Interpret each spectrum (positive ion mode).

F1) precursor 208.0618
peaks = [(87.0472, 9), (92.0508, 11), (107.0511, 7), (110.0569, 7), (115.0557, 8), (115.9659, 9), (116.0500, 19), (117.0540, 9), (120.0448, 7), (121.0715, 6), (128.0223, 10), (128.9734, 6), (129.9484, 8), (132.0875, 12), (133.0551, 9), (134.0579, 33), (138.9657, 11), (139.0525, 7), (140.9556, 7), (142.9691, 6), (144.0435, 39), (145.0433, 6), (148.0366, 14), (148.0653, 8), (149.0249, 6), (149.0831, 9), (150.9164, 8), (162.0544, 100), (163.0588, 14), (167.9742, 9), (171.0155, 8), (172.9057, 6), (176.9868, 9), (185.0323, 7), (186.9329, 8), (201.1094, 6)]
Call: The ion is C10H10NO4+. This scan alone may not settle the call. (p = 0.94). Eluted at 175 s.
Peak assignments: m/z 92.0508 C6H6N+; m/z 116.0500 C8H6N+ (loss of C2H4O4); m/z 120.0448 C7H6NO+ (loss of C3H4O3); m/z 144.0435 C9H6NO+ (loss of CH2O2 + H2O); m/z 162.0544 C9H8NO2+ (loss of CH2O2)

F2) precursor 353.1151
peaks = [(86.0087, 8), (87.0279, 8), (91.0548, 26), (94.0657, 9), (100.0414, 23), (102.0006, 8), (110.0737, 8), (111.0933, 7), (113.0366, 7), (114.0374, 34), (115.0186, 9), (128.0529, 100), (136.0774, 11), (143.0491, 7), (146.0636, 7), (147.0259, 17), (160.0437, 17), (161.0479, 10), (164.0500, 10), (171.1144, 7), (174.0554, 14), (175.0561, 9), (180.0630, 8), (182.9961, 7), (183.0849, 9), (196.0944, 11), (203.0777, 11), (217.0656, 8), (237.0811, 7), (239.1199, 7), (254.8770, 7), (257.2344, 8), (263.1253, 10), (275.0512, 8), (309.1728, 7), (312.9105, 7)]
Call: [M+H]+ of C16H20N2O5S; best candidate, uncertain: Benzylpenicilloic acid, CC1(C)SC(C(NC(=O)Cc2ccccc2)C(=O)O)NC1C(=O)O. This scan alone may not settle the call. (p = 0.55). Eluted at 224 s.
Chance of each structure for C16H20N2O5S [M+H]+: Benzylpenicilloic acid, CC1(C)SC(C(NC(=O)Cc2ccccc2)C(=O)O)NC1C(=O)O (55%); CC1(C)C(C(=O)O)N2C(=O)C(NC(=O)Cc3ccccc3)C2[SH]1O (6%); none of these (39%)
Peak assignments: m/z 91.0548 C7H7+; m/z 94.0657 C6H8N+; m/z 102.0006 C3H4NOS+; m/z 114.0374 C5H8NS+; m/z 128.0529 C6H10NS+; m/z 143.0491 C10H7O+; m/z 146.0636 C6H12NOS+; m/z 147.0259 C9H7S+; m/z 160.0437 C6H10NO2S+; m/z 174.0554 C10H8NO2+; m/z 175.0561 C11H11S+; m/z 183.0849 C10H15OS+; m/z 217.0656 C8H13N2O3S+; m/z 239.1199 C12H19N2OS+

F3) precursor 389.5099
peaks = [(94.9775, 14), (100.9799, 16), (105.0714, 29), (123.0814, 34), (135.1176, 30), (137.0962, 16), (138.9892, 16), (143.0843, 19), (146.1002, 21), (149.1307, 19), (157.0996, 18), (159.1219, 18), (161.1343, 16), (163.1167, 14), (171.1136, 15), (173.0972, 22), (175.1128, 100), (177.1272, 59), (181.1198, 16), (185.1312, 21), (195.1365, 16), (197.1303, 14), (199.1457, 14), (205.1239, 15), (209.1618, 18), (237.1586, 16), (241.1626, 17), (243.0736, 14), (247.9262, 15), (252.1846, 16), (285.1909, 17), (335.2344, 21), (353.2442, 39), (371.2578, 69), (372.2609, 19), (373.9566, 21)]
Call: Fragments with one fitting formula: 135.1176 C10H15+, 123.0814 C8H11O+. Eluted at 324 s.

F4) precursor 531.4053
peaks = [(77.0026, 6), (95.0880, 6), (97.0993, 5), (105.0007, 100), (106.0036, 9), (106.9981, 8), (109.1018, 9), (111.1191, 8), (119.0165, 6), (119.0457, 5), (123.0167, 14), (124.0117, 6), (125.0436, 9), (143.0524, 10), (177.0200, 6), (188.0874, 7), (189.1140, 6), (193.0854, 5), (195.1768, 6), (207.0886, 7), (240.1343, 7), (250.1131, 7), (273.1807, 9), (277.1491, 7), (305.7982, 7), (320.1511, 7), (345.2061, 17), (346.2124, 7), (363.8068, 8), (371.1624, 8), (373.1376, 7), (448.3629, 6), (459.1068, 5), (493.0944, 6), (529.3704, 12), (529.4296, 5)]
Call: Likely formula C30H58O5S ([M+H]+, ion C30H59O5S+). (p = 0.71). Eluted at 630 s.
Chance of each structure for C30H58O5S [M+H]+: Didodecyl 3,3'-sulphinylbispropionate, CCCCCCCCCCCCOC(=O)CC[S+]([O-])CCC(=O)OCCCCCCCCCCCC (45%); CCCCCCCCCCCCOC(=O)CCSCC(O)C(=O)OCCCCCCCCCCCC (4%); none of these (51%)
Peak assignments: m/z 105.0007 C3H5O2S+; m/z 106.9981 C2H3O5+; m/z 109.1018 C8H13+; m/z 119.0165 C4H7O2S+; m/z 125.0436 C3H9O5+; m/z 143.0524 C7H11OS+; m/z 193.0854 C11H13O3+; m/z 277.1491 C13H25O4S+

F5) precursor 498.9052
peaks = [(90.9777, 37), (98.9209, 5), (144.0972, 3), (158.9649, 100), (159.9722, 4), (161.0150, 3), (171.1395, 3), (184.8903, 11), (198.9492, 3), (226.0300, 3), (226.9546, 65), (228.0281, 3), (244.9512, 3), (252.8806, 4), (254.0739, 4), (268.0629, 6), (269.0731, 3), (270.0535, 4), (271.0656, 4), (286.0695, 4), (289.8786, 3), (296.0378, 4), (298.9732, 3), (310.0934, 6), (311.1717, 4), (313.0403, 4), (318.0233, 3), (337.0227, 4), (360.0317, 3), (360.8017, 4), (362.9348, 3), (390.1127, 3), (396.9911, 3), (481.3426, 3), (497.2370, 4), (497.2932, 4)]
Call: Likely inorganic or metal-containing ion. (p = 0.80). Eluted at 662 s.

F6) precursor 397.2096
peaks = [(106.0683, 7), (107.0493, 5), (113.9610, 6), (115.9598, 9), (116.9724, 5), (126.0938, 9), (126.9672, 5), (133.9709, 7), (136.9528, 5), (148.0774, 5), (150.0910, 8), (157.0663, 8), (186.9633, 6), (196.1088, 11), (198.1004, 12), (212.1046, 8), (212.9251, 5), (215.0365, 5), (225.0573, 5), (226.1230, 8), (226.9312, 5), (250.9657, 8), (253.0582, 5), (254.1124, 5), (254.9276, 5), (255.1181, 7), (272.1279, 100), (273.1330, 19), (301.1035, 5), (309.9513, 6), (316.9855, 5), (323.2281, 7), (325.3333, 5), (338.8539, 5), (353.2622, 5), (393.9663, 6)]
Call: Best ion formula, uncertain: C23H29N2O4+. This scan alone may not settle the call. (p = 0.75). Eluted at 297 s.
Peak assignments: m/z 107.0493 C7H7O+; m/z 150.0910 C9H12NO+; m/z 226.1230 C15H16NO+; m/z 255.1181 C20H15+; m/z 272.1279 C16H18NO3+

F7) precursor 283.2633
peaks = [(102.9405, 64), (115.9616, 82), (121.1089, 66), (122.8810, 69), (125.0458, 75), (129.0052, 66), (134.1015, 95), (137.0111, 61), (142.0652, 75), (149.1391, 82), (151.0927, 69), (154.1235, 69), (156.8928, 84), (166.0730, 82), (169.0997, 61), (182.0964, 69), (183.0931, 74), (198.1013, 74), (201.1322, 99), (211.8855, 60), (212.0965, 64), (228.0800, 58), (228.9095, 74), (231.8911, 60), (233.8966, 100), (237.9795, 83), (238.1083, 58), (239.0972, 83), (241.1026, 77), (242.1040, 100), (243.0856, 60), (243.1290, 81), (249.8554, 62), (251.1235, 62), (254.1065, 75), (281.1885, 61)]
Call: Best ion formula, uncertain: C18H35O2+. Some main peaks are unassigned, so the spectrum may be mixed. Eluted at 532 s.

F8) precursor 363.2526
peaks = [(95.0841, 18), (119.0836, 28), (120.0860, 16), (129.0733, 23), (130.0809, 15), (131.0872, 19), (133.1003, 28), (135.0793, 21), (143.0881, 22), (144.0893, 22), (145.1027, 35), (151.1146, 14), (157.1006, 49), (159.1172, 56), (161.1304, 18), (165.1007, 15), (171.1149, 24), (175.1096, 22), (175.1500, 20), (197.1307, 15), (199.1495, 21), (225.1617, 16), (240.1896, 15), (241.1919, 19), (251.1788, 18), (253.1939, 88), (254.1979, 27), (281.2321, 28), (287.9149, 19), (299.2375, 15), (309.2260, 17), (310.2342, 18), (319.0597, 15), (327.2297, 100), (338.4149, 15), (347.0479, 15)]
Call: Likely formula C22H34O4 ([M+H]+, ion C22H35O4+). Some main peaks are unassigned, so the spectrum may be mixed. Eluted at 275 s.

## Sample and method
Organisms in the study include: Homo sapiens, Rattus norvegicus
Instrument: maXis
Preparation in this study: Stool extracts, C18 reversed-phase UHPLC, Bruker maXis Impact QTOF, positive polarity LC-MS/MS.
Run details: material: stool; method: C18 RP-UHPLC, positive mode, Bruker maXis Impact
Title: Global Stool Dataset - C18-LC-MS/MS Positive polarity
Tags: Stool
Repository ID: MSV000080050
